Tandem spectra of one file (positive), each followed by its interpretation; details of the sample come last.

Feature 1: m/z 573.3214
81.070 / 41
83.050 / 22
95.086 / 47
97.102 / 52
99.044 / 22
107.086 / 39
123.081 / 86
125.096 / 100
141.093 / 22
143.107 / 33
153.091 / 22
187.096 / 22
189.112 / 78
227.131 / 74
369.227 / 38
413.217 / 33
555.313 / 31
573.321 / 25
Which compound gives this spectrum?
Mass differences fit H2O to 555.313. By mass alone: 125.096 C8H13O+, 123.081 C8H11O+, 107.086 C8H11+, 99.044 C5H7O2+, 97.102 C7H13+, 95.086 C7H11+, 83.050 C5H7O+, 81.070 C6H9+. Formula candidates: C28H49N2O8S+, score 0.24. RT = 281 s

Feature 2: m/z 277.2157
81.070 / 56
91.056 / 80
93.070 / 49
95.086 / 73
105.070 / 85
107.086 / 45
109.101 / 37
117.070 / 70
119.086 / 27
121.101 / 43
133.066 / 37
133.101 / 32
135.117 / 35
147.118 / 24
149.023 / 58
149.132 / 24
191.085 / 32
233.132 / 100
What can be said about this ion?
By mass alone: 149.132 C11H17+, 135.117 C10H15+, 121.101 C9H13+, 119.086 C9H11+, 117.070 C9H9+, 109.101 C8H13+, 107.086 C8H11+, 105.070 C8H9+, 95.086 C7H11+, 93.070 C7H9+, 81.070 C6H9+. RT = 281 s

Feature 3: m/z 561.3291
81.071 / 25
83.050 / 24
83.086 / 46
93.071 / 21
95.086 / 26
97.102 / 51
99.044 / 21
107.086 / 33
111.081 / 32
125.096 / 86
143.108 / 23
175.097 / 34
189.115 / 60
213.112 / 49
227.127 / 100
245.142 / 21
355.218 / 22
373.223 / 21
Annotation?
Ion formula probably C28H49O11+. RT = 283 s.
Peaks: 373.223 = C19H33O7+ | 227.127 = C12H19O4+ | 213.112 = C11H17O4+ | 175.097 = C8H15O4+ | 125.096 = C8H13O+ | 111.081 = C7H11O+ | 107.086 = C8H11+ | 99.044 = C5H7O2+ | 97.102 = C7H13+ | 95.086 = C7H11+ | 83.086 = C6H11+ | 83.050 = C5H7O+

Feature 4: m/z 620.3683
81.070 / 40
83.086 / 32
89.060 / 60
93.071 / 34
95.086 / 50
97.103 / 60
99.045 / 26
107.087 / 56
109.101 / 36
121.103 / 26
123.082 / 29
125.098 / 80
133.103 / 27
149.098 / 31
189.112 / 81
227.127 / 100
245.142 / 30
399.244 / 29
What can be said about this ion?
Ion formula probably C36H50N3O6+. Another ion of the same compound would help confirm this. RT = 286 s

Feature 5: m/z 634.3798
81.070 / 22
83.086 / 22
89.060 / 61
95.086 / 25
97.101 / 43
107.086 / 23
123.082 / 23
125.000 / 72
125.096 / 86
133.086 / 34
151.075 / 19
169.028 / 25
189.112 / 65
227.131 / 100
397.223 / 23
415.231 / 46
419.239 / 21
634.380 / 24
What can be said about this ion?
Ion formula probably C31H56NO12+. This scan alone may not settle the call. RT = 286 s.
Peaks: 634.380 = C31H56NO12+ precursor | 415.231 = C21H35O8+ | 397.223 = C21H33O7+ | 227.131 = C15H17NO+• | 189.112 = C9H17O4+ | 151.075 = C9H11O2+ | 125.096 = C8H13O+ | 107.086 = C8H11+ | 97.101 = C7H13+ | 95.086 = C7H11+ | 89.060 = C4H9O2+ | 83.086 = C6H11+ | 81.070 = C6H9+

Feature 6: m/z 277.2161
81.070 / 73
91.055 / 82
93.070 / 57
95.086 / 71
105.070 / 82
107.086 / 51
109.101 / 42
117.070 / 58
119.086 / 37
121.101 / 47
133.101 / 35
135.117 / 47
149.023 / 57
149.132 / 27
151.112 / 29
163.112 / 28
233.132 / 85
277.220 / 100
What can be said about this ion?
By mass alone: 149.132 C11H17+, 135.117 C10H15+, 121.101 C9H13+, 119.086 C9H11+, 117.070 C9H9+, 109.101 C8H13+, 107.086 C8H11+, 105.070 C8H9+, 95.086 C7H11+, 93.070 C7H9+, 91.055 C7H7+, 81.070 C6H9+. Often a marker: 91.055 (benzyl or tropylium); isomers are possible. RT = 287 s

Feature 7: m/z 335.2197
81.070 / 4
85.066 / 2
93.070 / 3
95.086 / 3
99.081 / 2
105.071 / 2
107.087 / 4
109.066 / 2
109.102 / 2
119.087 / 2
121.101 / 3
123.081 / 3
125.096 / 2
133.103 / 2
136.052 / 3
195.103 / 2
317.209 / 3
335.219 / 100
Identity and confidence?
Mass differences fit H2O to 317.209. By mass alone: 125.096 C8H13O+, 123.081 C8H11O+, 121.101 C9H13+, 109.102 C8H13+, 99.081 C6H11O+, 95.086 C7H11+, 93.070 C7H9+, 81.070 C6H9+. RT = 288 s

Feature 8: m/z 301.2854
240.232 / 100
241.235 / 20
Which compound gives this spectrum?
Ion C17H37N2O2+, likely [M+H]+ of C17H36N2O2; structure open. This scan alone may not settle the call. RT = 291 s.
Peaks: 240.232 = C15H30NO+ loss of C2H7NO
Candidates, with the chance of each: lauramidopropyl dimethylamine oxide, CCCCCCCCCCCC(=O)NCCC[N+](C)(C)[O-] as [M+H]+, p=30% | N-[3-(1-hydroxyethylamino)propyl]dodecanamide, CCCCCCCCCCCC(=O)NCCCNC(C)O as [M+H]+, p=5% | 3-(dodecanoylamino)propyl-hydroxy-dimethylazanium, CCCCCCCCCCCC(=O)NCCC[N+](C)(C)O as [M]+, p=5% | N-[3-(2-hydroxyethylamino)propyl]dodecanamide, CCCCCCCCCCCC(=O)NCCCNCCO as [M+H]+, p=3% | not listed, p=57%

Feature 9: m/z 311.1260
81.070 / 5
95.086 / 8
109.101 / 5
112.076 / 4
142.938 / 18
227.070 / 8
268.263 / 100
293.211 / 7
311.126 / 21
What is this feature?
By mass alone: 109.101 C8H13+, 95.086 C7H11+, 81.070 C6H9+. RT = 301 s

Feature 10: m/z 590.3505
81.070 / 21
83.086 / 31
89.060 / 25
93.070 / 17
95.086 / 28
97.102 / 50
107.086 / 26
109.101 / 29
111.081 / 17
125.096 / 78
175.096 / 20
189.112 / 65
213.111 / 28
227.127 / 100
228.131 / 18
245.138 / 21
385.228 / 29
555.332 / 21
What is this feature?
By mass alone: 125.096 C8H13O+, 111.081 C7H11O+, 109.101 C8H13+, 107.086 C8H11+, 97.102 C7H13+, 95.086 C7H11+, 93.070 C7H9+, 89.060 C4H9O2+, 83.086 C6H11+, 81.070 C6H9+. Often a marker: 89.060 (polyethylene glycol unit); isomers are possible. RT = 302 s

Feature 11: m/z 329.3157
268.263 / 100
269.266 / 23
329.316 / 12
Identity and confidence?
Likely N,N-dimethyl-3-(tetradecanoylamino)propan-1-amine oxide, CCCCCCCCCCCCCC(=O)NCCC[N+](C)(C)[O-] or a close isomer (C19H40N2O2, [M+H]+). Likely class: Fatty Acyls. RT = 302 s.
Peaks: 329.316 = C19H41N2O2+ precursor | 268.263 = C17H34NO+ loss of C2H7NO
Candidates for C19H40N2O2 [M+H]+, with the chance of each: N,N-dimethyl-3-(tetradecanoylamino)propan-1-amine oxide, CCCCCCCCCCCCCC(=O)NCCC[N+](C)(C)[O-], p=80% | not listed, p=20%

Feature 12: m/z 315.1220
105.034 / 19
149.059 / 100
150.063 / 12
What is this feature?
Likely Diethylene glycol dibenzoate, O=C(OCCOCCOC(=O)c1ccccc1)c1ccccc1 or a close isomer (C18H18O5, [M+H]+). RT = 303 s.
Peaks: 149.059 = C9H9O2+ | 105.034 = C7H5O+
Candidates for C18H18O5 [M+H]+, with the chance of each: Diethylene glycol dibenzoate, O=C(OCCOCCOC(=O)c1ccccc1)c1ccccc1, p=42% | not listed, p=58%

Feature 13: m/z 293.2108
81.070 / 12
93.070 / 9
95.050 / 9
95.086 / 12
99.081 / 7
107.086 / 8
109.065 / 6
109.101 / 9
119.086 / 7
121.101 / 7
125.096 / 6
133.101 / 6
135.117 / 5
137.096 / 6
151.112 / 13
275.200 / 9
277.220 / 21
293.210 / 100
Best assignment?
Ion formula C18H29O3+; adduct and structure open. Likely class: Fatty Acyls. RT = 305 s.
Peaks: 293.210 = C18H29O3+ precursor | 275.200 = C18H27O2+ loss of H2O | 151.112 = C10H15O+ | 137.096 = C9H13O+ | 135.117 = C10H15+ | 125.096 = C8H13O+ | 121.101 = C9H13+ | 119.086 = C9H11+ | 109.101 = C8H13+ | 109.065 = C7H9O+ | 107.086 = C8H11+ | 99.081 = C6H11O+ | 95.086 = C7H11+ | 95.050 = C6H7O+ | 93.070 = C7H9+ | 81.070 = C6H9+

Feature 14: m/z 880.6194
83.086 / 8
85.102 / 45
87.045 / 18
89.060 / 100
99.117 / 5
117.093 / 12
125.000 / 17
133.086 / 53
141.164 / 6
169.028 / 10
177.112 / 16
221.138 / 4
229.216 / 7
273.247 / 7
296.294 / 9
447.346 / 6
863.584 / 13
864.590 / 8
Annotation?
Ion C42H90NO17+, likely [M+NH4]+ of C42H86O17; structure open. Likely class: Organooxygen compounds. This scan alone may not settle the call. RT = 311 s.
Peaks: 864.590 = C41H86NO17+ loss of CH4 | 447.346 = C28H47O4+ | 296.294 = C19H38NO+ | 229.216 = C14H29O2+ | 221.138 = C10H21O5+ | 177.112 = C8H17O4+ | 141.164 = C10H21+ | 99.117 = C7H15+ | 89.060 = C4H9O2+ | 87.045 = C4H7O2+ | 85.102 = C6H13+ | 83.086 = C6H11+
Candidates for C42H86O17 [M+NH4]+, with the chance of each: CCCCCCCCCCOCCOCCOCCOCCOCCOCCOCCOCCOCCOCCOCCOCCOCCOCCOCCOCCO, p=25% | not listed, p=75%

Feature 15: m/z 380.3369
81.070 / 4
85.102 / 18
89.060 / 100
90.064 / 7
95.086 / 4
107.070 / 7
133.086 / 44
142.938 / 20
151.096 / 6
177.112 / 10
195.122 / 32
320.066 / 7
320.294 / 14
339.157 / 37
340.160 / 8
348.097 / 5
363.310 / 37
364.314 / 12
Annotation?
Tentatively 3,6,9,12-Tetraoxatetracosan-1-ol, CCCCCCCCCCCCOCCOCCOCCOCCO or a related isomer (C20H42O5, [M+NH4]+). RT = 316 s.
Peaks: 363.310 = C20H43O5+ loss of NH3 | 195.122 = C8H19O5+ | 151.096 = C6H15O4+ | 107.070 = C4H11O3+ | 95.086 = C7H11+ | 85.102 = C6H13+ | 81.070 = C6H9+
Candidates for C20H42O5 [M+NH4]+, with the chance of each: 3,6,9,12-Tetraoxatetracosan-1-ol, CCCCCCCCCCCCOCCOCCOCCOCCO, p=56% | not listed, p=44%

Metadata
Listed for the study as a whole: Homo sapiens, environmental samples
Acquired on: Orbitrap (Q-Exactive)
Study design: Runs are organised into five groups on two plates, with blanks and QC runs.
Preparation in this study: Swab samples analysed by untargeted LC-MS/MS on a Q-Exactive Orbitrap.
Material: swab
